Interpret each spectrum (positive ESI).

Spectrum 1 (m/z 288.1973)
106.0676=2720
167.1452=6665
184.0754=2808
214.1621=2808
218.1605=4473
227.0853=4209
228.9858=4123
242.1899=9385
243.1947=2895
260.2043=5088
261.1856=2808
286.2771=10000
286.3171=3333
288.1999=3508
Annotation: Ion formula probably C18H26NO2+. It comes off at 3.6 min.

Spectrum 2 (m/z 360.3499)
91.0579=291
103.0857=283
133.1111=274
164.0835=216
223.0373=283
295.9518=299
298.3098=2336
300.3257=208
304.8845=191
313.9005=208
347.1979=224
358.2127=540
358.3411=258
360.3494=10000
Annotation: Ion formula probably C21H46NO3+. This scan alone may not settle the call. It comes off at 3.8 min.

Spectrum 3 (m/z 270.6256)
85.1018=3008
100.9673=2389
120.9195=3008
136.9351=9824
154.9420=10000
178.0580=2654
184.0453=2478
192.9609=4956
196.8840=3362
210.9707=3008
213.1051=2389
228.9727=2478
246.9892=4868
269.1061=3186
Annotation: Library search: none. Formula: undetermined. It comes off at 3.8 min.

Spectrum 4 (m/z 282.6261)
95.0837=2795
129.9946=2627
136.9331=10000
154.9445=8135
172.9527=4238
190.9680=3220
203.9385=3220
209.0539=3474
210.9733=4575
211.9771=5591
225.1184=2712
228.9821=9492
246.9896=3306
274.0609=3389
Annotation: Reads as inorganic or metal-containing ion. This scan alone may not settle the call. Confidence 0.58. It comes off at 3.8 min.

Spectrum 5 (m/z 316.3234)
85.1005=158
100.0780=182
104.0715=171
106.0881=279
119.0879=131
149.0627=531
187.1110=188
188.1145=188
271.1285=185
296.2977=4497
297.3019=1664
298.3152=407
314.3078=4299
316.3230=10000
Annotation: Ion formula probably C19H42NO2+. The call may need more than this one scan. It comes off at 3.8 min.

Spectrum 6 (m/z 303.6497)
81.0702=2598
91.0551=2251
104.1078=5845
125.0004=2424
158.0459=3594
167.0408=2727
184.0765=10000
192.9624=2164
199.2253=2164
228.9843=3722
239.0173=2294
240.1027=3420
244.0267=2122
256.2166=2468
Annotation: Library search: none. Formula: undetermined. By mass alone: 91.0551 C7H7+, 81.0702 C6H9+. It comes off at 3.9 min.

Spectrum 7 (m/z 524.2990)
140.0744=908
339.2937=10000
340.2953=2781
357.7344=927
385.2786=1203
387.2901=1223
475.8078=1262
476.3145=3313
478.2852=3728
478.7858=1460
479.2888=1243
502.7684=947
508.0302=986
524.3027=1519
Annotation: Likely the lipid LPS 18:1 (C24H46NO9P, [M+H]+). It comes off at 4.1 min.

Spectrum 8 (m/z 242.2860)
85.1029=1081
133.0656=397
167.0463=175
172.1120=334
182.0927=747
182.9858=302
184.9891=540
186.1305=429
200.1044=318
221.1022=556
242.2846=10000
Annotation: The ion is C16H36N+. It comes off at 4.1 min.

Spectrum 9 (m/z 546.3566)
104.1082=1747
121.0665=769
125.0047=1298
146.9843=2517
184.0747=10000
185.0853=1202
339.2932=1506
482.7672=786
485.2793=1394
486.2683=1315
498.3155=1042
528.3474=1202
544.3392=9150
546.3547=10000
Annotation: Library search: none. Formula: undetermined. Mass differences fit H2O to 528.3474. By mass alone: 121.0665 C8H9O+, 104.1082 C5H14NO+. It comes off at 4.2 min.

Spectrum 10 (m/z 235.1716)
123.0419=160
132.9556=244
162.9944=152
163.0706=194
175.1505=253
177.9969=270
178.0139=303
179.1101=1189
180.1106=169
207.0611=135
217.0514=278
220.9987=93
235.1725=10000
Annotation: Likely formula C15H22O2 ([M+H]+, ion C15H23O2+). It comes off at 4.2 min.

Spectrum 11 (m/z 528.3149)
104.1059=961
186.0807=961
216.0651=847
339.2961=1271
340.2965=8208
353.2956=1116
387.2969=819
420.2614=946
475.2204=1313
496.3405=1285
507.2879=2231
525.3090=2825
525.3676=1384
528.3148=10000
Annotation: Ion formula probably C27H47NO7P+. This scan alone may not settle the call. It comes off at 4.2 min.

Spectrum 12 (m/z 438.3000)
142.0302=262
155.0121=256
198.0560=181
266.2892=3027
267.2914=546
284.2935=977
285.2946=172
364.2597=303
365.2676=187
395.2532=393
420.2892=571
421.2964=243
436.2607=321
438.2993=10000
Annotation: The ion is C21H45NO6P+. This scan alone may not settle the call. It comes off at 4.3 min.

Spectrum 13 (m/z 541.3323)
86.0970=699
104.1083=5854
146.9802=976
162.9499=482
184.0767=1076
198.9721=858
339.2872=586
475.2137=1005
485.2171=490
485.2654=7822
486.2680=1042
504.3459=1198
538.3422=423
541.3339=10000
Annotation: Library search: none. Formula: undetermined. By mass alone: 104.1083 C5H14NO+, 86.0970 C5H12N+. It comes off at 4.3 min.

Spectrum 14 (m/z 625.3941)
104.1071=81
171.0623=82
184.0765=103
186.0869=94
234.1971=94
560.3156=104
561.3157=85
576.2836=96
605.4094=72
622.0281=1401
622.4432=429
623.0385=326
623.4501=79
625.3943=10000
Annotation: The ion is C32H58NaO10+. This ion alone may not settle the call. It comes off at 4.4 min.

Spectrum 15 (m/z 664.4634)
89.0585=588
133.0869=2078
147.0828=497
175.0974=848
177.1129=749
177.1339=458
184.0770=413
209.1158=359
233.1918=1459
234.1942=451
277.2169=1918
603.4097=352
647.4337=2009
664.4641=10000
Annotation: Ion formula probably C34H66NO11+. Confidence 0.56. It comes off at 4.4 min.
Ranked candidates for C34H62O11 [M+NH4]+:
Oxtoxynol-10, CC(C)(C)CC(C)(C)c1ccc(OCCOCCOCCOCCOCCOCCOCCOCCOCCOCCO)cc1 (0.22)
CCCCCCCCc1ccc(OCCOCCOCCOCCOCCOCCOCCOCCOCCOCCO)cc1 (0.06)
CC(C)(C)c1ccc(OCCOCCOCCOCCOCCOCCOCCOCCOCCOCCO)c(C(C)(C)C)c1 (0.06)
none of these (0.66)
Assigned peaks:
133.0869 C6H13O3+
147.0828 C10H11O+
175.0974 C8H15O4+
177.1129 C8H17O4+
184.0770 C12H10NO+
233.1918 C16H25O+
277.2169 C18H29O2+
664.4641 C34H66NO11+ precursor

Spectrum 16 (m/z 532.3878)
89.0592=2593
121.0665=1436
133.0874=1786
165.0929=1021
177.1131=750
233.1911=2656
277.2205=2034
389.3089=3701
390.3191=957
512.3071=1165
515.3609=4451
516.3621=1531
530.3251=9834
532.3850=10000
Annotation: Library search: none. Formula: undetermined. Mass differences fit NH3 to 515.3609. By mass alone: 121.0665 C8H9O+. It comes off at 4.4 min.

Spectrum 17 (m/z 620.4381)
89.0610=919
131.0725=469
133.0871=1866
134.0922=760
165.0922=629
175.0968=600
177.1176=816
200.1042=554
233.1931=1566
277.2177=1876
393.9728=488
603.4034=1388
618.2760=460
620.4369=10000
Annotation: Ion formula probably C32H62NO10+. It comes off at 4.4 min.

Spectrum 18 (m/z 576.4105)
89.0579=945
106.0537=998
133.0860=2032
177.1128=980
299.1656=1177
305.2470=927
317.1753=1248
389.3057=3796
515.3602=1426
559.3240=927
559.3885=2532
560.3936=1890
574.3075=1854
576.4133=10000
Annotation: Ion formula probably C30H58NO9+. This scan alone may not settle the call. It comes off at 4.4 min.

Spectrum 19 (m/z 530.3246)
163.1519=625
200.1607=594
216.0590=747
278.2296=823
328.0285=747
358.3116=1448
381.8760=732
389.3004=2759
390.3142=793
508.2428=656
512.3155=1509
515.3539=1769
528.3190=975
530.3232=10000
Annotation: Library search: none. Formula: undetermined. Mass differences fit H2O to 512.3155. It comes off at 4.4 min.

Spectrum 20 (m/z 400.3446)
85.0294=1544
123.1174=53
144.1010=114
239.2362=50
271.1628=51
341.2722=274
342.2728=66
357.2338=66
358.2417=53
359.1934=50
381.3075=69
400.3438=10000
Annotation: The ion is C23H46NO4+. This scan alone may not settle the call. Confidence 0.96. It comes off at 4.5 min.
Assigned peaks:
85.0294 C4H5O2+
341.2722 C20H37O4+ (loss of C3H9N)
400.3438 C23H46NO4+ precursor

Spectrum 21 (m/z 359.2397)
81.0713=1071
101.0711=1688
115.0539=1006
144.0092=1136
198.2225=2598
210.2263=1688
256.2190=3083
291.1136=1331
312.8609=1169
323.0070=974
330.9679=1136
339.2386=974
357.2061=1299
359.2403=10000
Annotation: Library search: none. Formula: undetermined. By mass alone: 101.0711 C4H9N2O+, 81.0713 C6H9+. It comes off at 4.5 min.

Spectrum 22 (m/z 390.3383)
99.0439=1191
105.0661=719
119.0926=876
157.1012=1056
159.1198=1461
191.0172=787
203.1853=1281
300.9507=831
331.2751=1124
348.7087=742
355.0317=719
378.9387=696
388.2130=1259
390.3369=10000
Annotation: Ion formula probably C25H44NO2+. It comes off at 4.6 min.

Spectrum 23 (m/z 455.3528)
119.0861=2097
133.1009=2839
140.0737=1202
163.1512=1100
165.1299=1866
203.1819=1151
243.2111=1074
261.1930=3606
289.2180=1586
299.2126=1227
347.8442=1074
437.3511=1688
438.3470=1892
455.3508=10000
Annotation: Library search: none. Formula: undetermined. By mass alone: 165.1299 C11H17O+, 119.0861 C9H11+. It comes off at 4.6 min.

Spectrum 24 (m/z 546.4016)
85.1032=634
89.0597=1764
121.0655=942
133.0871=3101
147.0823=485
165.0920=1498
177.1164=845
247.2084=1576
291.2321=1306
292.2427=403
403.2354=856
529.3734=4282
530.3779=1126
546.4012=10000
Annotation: Ion formula probably C29H56NO8+. Confidence 0.89. It comes off at 5.0 min.
Assigned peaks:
121.0655 C8H9O+
147.0823 C10H11O+
165.0920 C10H13O2+
177.1164 C11H15NO+•
247.2084 C17H27O+
291.2321 C19H31O2+
403.2354 C20H35O8+
546.4012 C29H56NO8+ precursor

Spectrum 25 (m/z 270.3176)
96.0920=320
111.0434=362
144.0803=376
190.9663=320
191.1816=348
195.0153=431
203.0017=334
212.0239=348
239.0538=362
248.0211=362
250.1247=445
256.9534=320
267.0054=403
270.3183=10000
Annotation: Ion formula probably C18H40N+. This scan alone may not settle the call. It comes off at 5.2 min.

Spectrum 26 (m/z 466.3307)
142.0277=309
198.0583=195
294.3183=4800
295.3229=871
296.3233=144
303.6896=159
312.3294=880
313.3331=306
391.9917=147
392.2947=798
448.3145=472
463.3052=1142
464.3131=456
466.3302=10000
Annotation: Tentatively the lipid LPE O-18:1 (C23H48NO6P, [M+H]+). This scan alone may not settle the call. Confidence 0.69. It comes off at 5.2 min.
Assigned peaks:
142.0277 C2H9NO4P+
294.3183 C20H40N+
312.3294 C20H42NO+
392.2947 C20H43NO4P+ (loss of C3H6O2)
466.3302 C23H49NO6P+ precursor

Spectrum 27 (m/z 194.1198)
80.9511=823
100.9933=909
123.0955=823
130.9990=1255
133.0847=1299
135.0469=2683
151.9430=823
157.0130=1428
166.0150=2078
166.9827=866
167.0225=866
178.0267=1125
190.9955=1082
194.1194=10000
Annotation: Ion formula probably C11H16NO2+. This scan alone may not settle the call. It comes off at 5.3 min.

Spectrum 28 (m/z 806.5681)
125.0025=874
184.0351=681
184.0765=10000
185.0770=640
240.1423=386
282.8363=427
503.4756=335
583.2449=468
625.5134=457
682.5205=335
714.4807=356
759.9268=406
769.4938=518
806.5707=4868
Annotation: Likely the lipid PC 38:6 (C46H80NO8P, [M+H]+). Confidence 0.74. It comes off at 5.4 min.
Assigned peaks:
184.0765 C12H10NO+
806.5707 C46H81NO8P+ precursor

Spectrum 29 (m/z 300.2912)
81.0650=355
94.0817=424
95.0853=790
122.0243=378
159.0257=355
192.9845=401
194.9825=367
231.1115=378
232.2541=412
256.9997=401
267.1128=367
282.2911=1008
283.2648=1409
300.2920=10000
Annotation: The ion is C18H38NO2+. It comes off at 5.5 min.

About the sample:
Organism: Mus musculus
Instrument: maXis
Material: brain
Treatment: poly I:C, Streptococcus
Study: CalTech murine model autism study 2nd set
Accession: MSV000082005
